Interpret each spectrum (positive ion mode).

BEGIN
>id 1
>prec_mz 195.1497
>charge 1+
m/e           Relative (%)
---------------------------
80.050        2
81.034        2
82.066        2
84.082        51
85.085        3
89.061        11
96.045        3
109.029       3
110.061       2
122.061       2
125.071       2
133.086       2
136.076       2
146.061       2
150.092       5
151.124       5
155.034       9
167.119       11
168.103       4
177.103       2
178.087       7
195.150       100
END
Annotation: Ion formula probably C11H19N2O+. Estimated probability 0.82. Retention 157 s.
Peak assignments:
- m/z 84.082 C5H10N+
- m/z 96.045 C5H6NO+ loss of C6H13N
- m/z 125.071 C6H9N2O+ loss of C5H10
- m/z 150.092 C9H12NO+ loss of C2H7N
- m/z 151.124 C9H15N2+ loss of C2H4O
- m/z 167.119 C9H15N2O+ loss of C2H4
- m/z 195.150 C11H19N2O+ precursor

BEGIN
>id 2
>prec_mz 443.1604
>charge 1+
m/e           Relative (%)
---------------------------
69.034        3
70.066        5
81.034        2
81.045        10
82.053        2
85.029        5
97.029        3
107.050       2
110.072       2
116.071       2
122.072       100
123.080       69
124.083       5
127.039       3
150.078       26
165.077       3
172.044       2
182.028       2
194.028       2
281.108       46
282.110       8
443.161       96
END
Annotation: Ion formula probably C18H27N4O7S+. Estimated probability 0.67. Retention 157 s.
Peak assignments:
- m/z 70.066 C4H8N+
- m/z 81.045 C4H5N2+
- m/z 85.029 C4H5O2+
- m/z 122.072 C6H8N3+
- m/z 123.080 C6H9N3+•
- m/z 443.161 C18H27N4O7S+ precursor
Possible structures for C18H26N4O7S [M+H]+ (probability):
- Cc1ncc(Cn2c(C)c(CCOC3OC(CO)C(O)C(O)C3O)sc2=O)c(N)n1 (in silico) 17%
- something else 83%

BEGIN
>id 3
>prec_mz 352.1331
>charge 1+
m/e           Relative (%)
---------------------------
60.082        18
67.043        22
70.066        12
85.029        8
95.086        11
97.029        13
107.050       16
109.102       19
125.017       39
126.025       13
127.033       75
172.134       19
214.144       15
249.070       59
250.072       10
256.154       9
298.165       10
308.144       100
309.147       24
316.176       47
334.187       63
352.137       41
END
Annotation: Precursor loses CO2 to 308.144. Fragments with one fitting formula: 172.134 C9H18NO2+, 109.102 C8H13+, 107.050 C7H7O+, 97.029 C5H5O2+, 95.086 C7H11+, 85.029 C4H5O2+. Retention 157 s.

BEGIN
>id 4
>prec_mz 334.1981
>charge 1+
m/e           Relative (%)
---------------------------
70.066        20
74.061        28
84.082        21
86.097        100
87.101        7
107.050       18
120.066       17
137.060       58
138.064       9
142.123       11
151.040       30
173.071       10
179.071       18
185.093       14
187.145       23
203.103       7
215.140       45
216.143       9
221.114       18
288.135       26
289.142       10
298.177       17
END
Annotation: Tentatively Ile-Thr-Thr, CCC(C)C(N)C(=O)NC(C(=O)NC(C(=O)O)C(C)O)C(C)O or a related isomer (C14H27N3O6, [M+H]+). Estimated probability 0.50. Retention 157 s.
Peak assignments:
- m/z 70.066 C4H8N+
- m/z 74.061 C3H8NO+
- m/z 84.082 C5H10N+
- m/z 86.097 C5H12N+
- m/z 107.050 C7H7O+
- m/z 120.066 C4H10NO3+
- m/z 137.060 C8H9O2+
- m/z 142.123 C8H16NO+
- m/z 151.040 C8H7O3+
- m/z 173.071 C10H9N2O+
- m/z 179.071 C10H11O3+
- m/z 185.093 C8H13N2O3+
- m/z 187.145 C9H19N2O2+
- m/z 203.103 C8H15N2O4+
- m/z 215.140 C10H19N2O3+
- m/z 221.114 C8H17N2O5+
- m/z 289.142 C12H21N2O6+ loss of C2H7N
- m/z 298.177 C14H24N3O4+ loss of 2 H2O

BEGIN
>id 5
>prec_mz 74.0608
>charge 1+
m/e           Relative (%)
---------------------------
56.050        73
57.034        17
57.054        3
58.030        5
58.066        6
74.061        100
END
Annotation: Ion formula probably C3H8NO+. Estimated probability 0.89. Retention 158 s.
Peak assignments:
- m/z 56.050 C3H6N+ loss of H2O
- m/z 57.034 C3H5O+ loss of NH3
- m/z 58.030 C2H4NO+ loss of CH4
- m/z 74.061 C3H8NO+ precursor
Possible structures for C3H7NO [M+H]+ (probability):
- 2-aminoprop-2-en-1-ol, C=C(N)CO 15%
- N-Methylacetamide, CNC(C)=O 11%
- Propanamide, CCC(N)=O 9%
- 3-aminoprop-2-en-1-ol, NC=CCO 8%
- Aminoacetone, CC(=O)CN 7%
- something else 50%

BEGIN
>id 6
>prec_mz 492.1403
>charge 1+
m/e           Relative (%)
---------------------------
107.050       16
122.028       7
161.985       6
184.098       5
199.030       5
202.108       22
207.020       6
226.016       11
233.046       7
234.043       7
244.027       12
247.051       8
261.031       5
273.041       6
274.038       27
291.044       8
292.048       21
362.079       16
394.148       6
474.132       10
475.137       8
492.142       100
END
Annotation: Precursor loses H2O to 474.132. Fragments with one fitting formula: 107.050 C7H7O+. Retention 158 s.

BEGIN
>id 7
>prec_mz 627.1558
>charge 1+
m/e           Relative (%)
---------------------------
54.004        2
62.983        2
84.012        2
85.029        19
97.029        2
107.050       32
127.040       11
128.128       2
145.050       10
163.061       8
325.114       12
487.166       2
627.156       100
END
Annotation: Likely formula C22H36O18 ([M+K]+, ion C22H36KO18+). This ion alone may not settle the call. Estimated probability 0.81. Retention 158 s.
Peak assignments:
- m/z 85.029 C4H5O2+
- m/z 97.029 C5H5O2+
- m/z 107.050 C7H7O+
- m/z 127.040 C6H7O3+
- m/z 145.050 C6H9O4+
- m/z 163.061 C6H11O5+
- m/z 325.114 C12H21O10+
- m/z 627.156 C22H36KO18+ precursor

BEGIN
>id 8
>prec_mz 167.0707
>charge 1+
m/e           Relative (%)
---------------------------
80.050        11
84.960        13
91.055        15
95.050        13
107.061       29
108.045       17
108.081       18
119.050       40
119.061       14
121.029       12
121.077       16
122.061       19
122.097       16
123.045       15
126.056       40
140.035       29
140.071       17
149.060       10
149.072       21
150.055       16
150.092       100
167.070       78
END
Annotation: The ion is C9H11O3+. May be an in-source fragment. Some main peaks are unassigned, so the spectrum may be mixed. Retention 160 s.

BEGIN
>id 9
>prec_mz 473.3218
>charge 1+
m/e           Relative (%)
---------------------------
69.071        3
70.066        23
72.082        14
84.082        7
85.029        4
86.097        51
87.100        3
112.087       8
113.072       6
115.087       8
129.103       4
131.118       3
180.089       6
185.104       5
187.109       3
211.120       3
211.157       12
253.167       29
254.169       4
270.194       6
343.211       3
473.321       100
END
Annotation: Fragments with one fitting formula: 131.118 C6H15N2O+, 129.103 C6H13N2O+, 115.087 C5H11N2O+, 113.072 C5H9N2O+, 112.087 C5H10N3+, 86.097 C5H12N+, 85.029 C4H5O2+, 84.082 C5H10N+, 72.082 C4H10N+, 69.071 C5H9+. Often a marker: 86.097 (leucine or isoleucine immonium); isomers are possible. Retention 161 s.

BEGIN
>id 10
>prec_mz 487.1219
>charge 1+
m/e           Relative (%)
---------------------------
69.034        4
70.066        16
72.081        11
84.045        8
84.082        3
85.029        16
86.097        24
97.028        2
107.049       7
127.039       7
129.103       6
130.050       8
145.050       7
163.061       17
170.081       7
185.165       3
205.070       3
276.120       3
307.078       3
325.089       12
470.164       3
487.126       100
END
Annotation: Fragments with one fitting formula: 130.050 C5H8NO3+, 129.103 C6H13N2O+, 107.049 C7H7O+, 86.097 C5H12N+, 85.029 C4H5O2+, 84.082 C5H10N+, 84.045 C4H6NO+, 72.081 C4H10N+, 69.034 C4H5O+. Often a marker: 86.097 (leucine or isoleucine immonium), 84.045 (glutamate or glutamine fragment); isomers are possible. Retention 161 s.

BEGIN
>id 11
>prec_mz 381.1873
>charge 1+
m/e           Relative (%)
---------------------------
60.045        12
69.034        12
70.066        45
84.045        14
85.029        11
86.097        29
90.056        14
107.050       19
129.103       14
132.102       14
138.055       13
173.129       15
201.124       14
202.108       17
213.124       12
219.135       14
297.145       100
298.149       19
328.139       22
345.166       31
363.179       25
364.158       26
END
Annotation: Likely formula C15H28N2O9 ([M+H]+, ion C15H29N2O9+). Estimated probability 0.82. Retention 161 s.
Peak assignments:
- m/z 60.045 C2H6NO+
- m/z 69.034 C4H5O+
- m/z 70.066 C4H8N+
- m/z 84.045 C4H6NO+
- m/z 85.029 C4H5O2+
- m/z 86.097 C5H12N+
- m/z 90.056 C3H8NO2+
- m/z 107.050 C7H7O+
- m/z 129.103 C6H13N2O+
- m/z 132.102 C6H14NO2+
- m/z 138.055 C7H8NO2+
- m/z 173.129 C8H17N2O2+
- m/z 201.124 C9H17N2O3+
- m/z 202.108 C9H16NO4+
- m/z 213.124 C10H17N2O3+
- m/z 219.135 C9H19N2O4+
- m/z 363.179 C15H27N2O8+ loss of H2O

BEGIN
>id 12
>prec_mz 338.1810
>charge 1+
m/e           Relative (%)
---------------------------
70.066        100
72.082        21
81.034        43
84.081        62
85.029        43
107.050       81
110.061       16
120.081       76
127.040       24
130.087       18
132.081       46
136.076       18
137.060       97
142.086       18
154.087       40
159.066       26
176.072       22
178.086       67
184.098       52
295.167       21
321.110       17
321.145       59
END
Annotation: Fragments with one fitting formula: 159.066 C7H11O4+, 154.087 C8H12NO2+, 132.081 C9H10N+, 130.087 C6H12NO2+, 127.040 C6H7O3+, 120.081 C8H10N+, 110.061 C6H8NO+, 107.050 C7H7O+, 85.029 C4H5O2+, 84.081 C5H10N+, 81.034 C5H5O+, 72.082 C4H10N+, 70.066 C4H8N+. Often a marker: 120.081 (phenylalanine immonium), 84.081 (lysine or pipecolate immonium), 70.066 (proline immonium); isomers are possible. Ranked ion formulas (unconfirmed): C14H28NO8+ (78% of fragment height). Retention 162 s.

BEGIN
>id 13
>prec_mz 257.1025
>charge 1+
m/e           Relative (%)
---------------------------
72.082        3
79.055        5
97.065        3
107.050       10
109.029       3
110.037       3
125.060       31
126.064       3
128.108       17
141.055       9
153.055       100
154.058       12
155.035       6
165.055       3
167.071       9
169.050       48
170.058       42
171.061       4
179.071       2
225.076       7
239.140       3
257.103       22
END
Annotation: Likely formula C12H16O6 ([M+H]+, ion C12H17O6+). Estimated probability 0.78. Retention 163 s.
Peak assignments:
- m/z 79.055 C6H7+
- m/z 107.050 C7H7O+
- m/z 125.060 C7H9O2+
- m/z 141.055 C7H9O3+
- m/z 153.055 C8H9O3+
- m/z 155.035 C7H7O4+
- m/z 167.071 C9H11O3+ loss of C3H6O3
- m/z 169.050 C8H9O4+ loss of C4H8O2
- m/z 170.058 C8H10O4+•
- m/z 225.076 C11H13O5+ loss of CH4O
- m/z 257.103 C12H17O6+ precursor

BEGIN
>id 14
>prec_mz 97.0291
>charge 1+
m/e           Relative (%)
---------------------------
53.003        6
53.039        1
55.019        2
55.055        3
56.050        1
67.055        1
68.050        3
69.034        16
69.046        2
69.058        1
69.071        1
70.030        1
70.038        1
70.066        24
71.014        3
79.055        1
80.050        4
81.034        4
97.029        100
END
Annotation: Precursor loses CO to 69.034. Fragments with one fitting formula: 81.034 C5H5O+, 71.014 C3H3O2+. Retention 163 s.

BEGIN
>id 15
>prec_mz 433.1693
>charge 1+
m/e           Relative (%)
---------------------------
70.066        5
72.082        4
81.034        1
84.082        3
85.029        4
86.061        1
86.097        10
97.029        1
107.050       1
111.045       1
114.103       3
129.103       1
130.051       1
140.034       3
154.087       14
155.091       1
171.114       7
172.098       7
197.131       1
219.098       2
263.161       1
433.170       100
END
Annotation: Fragments with one fitting formula: 172.098 C8H14NO3+, 171.114 C8H15N2O2+, 154.087 C8H12NO2+, 130.051 C5H8NO3+, 129.103 C6H13N2O+, 114.103 C5H12N3+, 111.045 C6H7O2+, 107.050 C7H7O+, 97.029 C5H5O2+, 86.097 C5H12N+, 86.061 C4H8NO+, 85.029 C4H5O2+, 84.082 C5H10N+, 81.034 C5H5O+, 72.082 C4H10N+, 70.066 C4H8N+. Often a marker: 86.097 (leucine or isoleucine immonium), 84.082 (lysine or pipecolate immonium), 70.066 (proline immonium); isomers are possible. Retention 164 s.

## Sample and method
Organism or sample type: Cyrtopodium glutiniferum
Acquired on: Q Exactive Plus
Study design: Extracts of the orchid Cyrtopodium glutiniferum from the Brazilian Atlantic Forest were profiled by LC-MS for bioprospecting of potentially therapeutic compounds. Runs come from two sample groups, each with three samples injected in triplicate.
Preparation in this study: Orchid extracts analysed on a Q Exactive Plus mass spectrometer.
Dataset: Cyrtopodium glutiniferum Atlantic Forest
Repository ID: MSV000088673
